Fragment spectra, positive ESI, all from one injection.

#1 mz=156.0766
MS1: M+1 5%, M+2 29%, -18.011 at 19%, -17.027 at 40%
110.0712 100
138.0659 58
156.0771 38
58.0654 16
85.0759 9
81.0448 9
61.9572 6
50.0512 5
Tentatively histidine, NC(Cc1c[nH]cn1)C(=O)O (C6H9N3O2, [M+H]+). (p = 0.68). Observed at 14.6 min. Collision energy 40.
Possible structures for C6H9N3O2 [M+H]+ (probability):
0.68 histidine, NC(Cc1c[nH]cn1)C(=O)O
0.32 other
Peak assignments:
58.0654 C3H8N+ (loss of C3H2N2O2)
81.0448 C4H5N2+ (loss of C2H5NO2)
85.0759 C4H9N2+ (loss of C2HNO2)
110.0712 C5H8N3+ (loss of CH2O2)
138.0659 C6H8N3O+ (loss of H2O)
156.0771 C6H10N3O2+ (precursor)

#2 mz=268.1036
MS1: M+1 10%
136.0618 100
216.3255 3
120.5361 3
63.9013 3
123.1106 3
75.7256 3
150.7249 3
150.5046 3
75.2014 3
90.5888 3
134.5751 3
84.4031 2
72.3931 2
Ion formula C10H14N5O4+; adduct and structure open. (p = 0.96). Observed at 14.9 min. Collision energy 40.
Possible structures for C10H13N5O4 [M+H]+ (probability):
0.30 Adenosine, Nc1ncnc2c1ncn2C1OC(CO)C(O)C1O
0.06 2-(hydroxymethyl)-5-(2-imino-1H-purin-9-yl)oxolane-3,4-diol, N=c1nc2c(c[nH]1)ncn2C1OC(CO)C(O)C1O
0.64 other
Peak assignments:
136.0618 C5H6N5+

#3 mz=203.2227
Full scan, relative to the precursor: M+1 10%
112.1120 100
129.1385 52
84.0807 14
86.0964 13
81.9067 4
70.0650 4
Likely Spermine, NCCCNCCCCNCCCN (C10H26N4, [M+H]+). Much of the strong signal is not assigned to this ion. Observed at 15.2 min. Collision energy 40.

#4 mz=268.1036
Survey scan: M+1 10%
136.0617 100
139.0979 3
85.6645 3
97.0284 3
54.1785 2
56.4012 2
Ion C10H14N5O4+, likely [M+H]+ of C10H13N5O4; structure open. (p = 0.71). Observed at 16.5 min. Collision energy 40.
Possible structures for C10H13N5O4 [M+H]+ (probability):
0.30 Adenosine, Nc1ncnc2c1ncn2C1OC(CO)C(O)C1O
0.06 2-(hydroxymethyl)-5-(2-imino-1H-purin-9-yl)oxolane-3,4-diol, N=c1nc2c(c[nH]1)ncn2C1OC(CO)C(O)C1O
0.64 other
Peak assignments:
136.0617 C5H6N5+

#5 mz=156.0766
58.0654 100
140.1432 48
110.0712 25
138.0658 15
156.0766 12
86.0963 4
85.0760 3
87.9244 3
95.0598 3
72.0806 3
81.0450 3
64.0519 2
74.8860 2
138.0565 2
Tentatively histidine, NC(Cc1c[nH]cn1)C(=O)O (C6H9N3O2, [M+H]+). (p = 0.68) The spectrum may be mixed. Observed at 16.6 min. Collision energy 40.
Possible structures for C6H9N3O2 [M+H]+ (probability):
0.68 histidine, NC(Cc1c[nH]cn1)C(=O)O
0.32 other
Peak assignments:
58.0654 C3H8N+ (loss of C3H2N2O2)
110.0712 C5H8N3+ (loss of CH2O2)
138.0658 C6H8N3O+ (loss of H2O)
156.0766 C6H10N3O2+ (precursor)

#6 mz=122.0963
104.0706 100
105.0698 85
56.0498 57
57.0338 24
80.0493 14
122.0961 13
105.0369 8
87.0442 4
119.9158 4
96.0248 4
Ion formula C8H12N+; adduct and structure open. Class: Benzene and substituted derivatives. (p = 0.99) The spectrum may be mixed. Observed at 16.9 min. Collision energy 40.
Possible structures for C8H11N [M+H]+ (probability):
0.27 Phenethylamine, NCCc1ccccc1
0.73 other
Peak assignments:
56.0498 C3H6N+ (loss of C5H6)
80.0493 C5H6N+ (loss of C3H6)
105.0698 C8H9+ (loss of NH3)
122.0961 C8H12N+ (precursor)

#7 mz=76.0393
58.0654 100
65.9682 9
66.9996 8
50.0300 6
Ion formula C2H6NO2+; adduct and structure open. Much of the strong signal is not assigned to this ion. Observed at 19.8 min. Collision energy 40.

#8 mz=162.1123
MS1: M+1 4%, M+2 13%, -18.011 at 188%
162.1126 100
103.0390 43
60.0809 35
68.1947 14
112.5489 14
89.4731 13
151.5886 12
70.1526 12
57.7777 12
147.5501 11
Ion formula C7H16NO3+; adduct and structure open. This scan alone may not settle the call. Observed at 20.4 min. Collision energy 40.

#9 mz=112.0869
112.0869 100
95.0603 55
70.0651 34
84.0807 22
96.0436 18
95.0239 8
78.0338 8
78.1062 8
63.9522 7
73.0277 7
Ion formula probably C5H10N3+. This spectrum alone may not be enough to confirm it. (p = 0.84) The spectrum may be mixed. Observed at 20.6 min. Collision energy 40.
Possible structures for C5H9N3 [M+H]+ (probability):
0.35 Histamine, NCCc1c[nH]cn1
0.09 2,5-dihydropyrrole-1-carboximidamide, N=C(N)N1CC=CC1
0.56 other
Peak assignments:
70.0651 C4H8N+ (loss of CH2N2)
95.0603 C5H7N2+ (loss of NH3)
112.0869 C5H10N3+ (precursor)

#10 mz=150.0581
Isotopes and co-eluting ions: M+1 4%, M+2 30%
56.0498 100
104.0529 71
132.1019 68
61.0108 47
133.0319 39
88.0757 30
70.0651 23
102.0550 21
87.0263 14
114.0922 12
Likely Methionine, CSCCC(N)C(=O)O (C5H11NO2S, [M+H]+). (p = 0.82). Observed at 21.5 min. Collision energy 40.
Possible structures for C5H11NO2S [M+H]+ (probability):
0.82 Methionine, CSCCC(N)C(=O)O
0.18 other
Peak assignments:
56.0498 C3H6N+ (loss of C2H6O2S)
61.0108 C2H5S+ (loss of C3H7NO2)
70.0651 C4H8N+ (loss of CH4O2S)
87.0263 C4H7S+ (loss of CH5NO2)
88.0757 C4H10NO+ (loss of CH2OS)
102.0550 C4H8NO2+ (loss of CH4S)
104.0529 C4H10NS+ (loss of CH2O2)
133.0319 C5H9O2S+ (loss of NH3)

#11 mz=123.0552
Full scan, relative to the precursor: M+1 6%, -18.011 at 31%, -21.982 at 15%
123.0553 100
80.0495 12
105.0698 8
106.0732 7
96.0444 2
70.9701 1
Ion C6H7N2O+, likely [M+H]+ of C6H6N2O; structure open. Observed at 22.1 min. Collision energy 40.

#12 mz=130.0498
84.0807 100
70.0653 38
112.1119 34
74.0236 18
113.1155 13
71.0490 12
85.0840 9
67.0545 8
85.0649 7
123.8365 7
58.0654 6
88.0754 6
Ion formula probably C5H8NO3+. The spectrum may be mixed. Observed at 22.8 min. Collision energy 40.

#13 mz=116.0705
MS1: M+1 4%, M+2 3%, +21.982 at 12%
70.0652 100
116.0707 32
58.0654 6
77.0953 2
Ion C5H10NO2+, likely [M+H]+ of C5H9NO2; structure open. Class: Carboxylic acids and derivatives. (p = 0.71). Observed at 22.9 min. Collision energy 40.
Possible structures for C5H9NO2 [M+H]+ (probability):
0.36 Proline, O=C(O)C1CCCN1
0.04 Allylglycine, C=CCC(N)C(=O)O
0.60 other
Peak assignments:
58.0654 C3H8N+ (loss of C2H2O2)
70.0652 C4H8N+ (loss of CH2O2)
116.0707 C5H10NO2+ (precursor)

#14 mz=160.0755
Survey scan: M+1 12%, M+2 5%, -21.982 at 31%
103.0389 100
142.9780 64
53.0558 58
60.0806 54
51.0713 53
Ion formula probably C10H10NO+. Much of the strong signal is not assigned to this ion. Observed at 24.1 min. Collision energy 40.

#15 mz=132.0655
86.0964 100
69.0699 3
Ion formula probably C5H10NO3+. Much of the strong signal is not assigned to this ion. The spectrum may be mixed. Observed at 24.2 min. Collision energy 40.

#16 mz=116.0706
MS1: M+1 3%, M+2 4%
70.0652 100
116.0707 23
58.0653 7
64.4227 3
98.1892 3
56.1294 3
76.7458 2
Likely Proline, O=C(O)C1CCCN1 or a close isomer (C5H9NO2, [M+H]+). Class: Carboxylic acids and derivatives. (p = 0.84). Observed at 24.5 min. Collision energy 40.
Possible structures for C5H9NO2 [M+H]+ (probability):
0.49 Proline, O=C(O)C1CCCN1
0.51 other
Peak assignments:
58.0653 C3H8N+ (loss of C2H2O2)
70.0652 C4H8N+ (loss of CH2O2)
116.0707 C5H10NO2+ (precursor)

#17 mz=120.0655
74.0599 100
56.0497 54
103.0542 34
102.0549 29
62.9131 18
Neutral losses: CH2O2 to 74.0599, CH2O2 + H2O to 56.0497. Fragments with one fitting formula: 102.0549 C4H8NO2+, 74.0599 C3H8NO+, 56.0497 C3H6N+. No confident formula. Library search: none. The spectrum may be mixed. Observed at 24.5 min. Collision energy 40.

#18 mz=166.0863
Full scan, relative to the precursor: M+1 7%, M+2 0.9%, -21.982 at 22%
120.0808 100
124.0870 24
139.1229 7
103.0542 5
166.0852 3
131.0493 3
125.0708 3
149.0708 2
Likely Phenylalanine, NC(Cc1ccccc1)C(=O)O (C9H11NO2, [M+H]+). Class: Carboxylic acids and derivatives. (p = 0.89). Observed at 24.6 min. Collision energy 40.
Possible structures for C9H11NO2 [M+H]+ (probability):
0.89 Phenylalanine, NC(Cc1ccccc1)C(=O)O
0.11 other
Peak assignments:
103.0542 C8H7+ (loss of CH5NO2)
120.0808 C8H10N+ phenylalanine immonium
166.0852 C9H12NO2+ (precursor)

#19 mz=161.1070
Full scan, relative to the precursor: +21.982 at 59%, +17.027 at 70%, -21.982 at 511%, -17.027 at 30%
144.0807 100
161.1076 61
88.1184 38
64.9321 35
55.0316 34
Ion C10H13N2+, likely [M+H]+ of C10H12N2; structure open. Observed at 25.2 min. Collision energy 40.

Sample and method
Sample origin: Mus musculus
Acquired on: Thermo Q Exactive Orbitrap
Extract: 80% methanol
Material: T cells
Sample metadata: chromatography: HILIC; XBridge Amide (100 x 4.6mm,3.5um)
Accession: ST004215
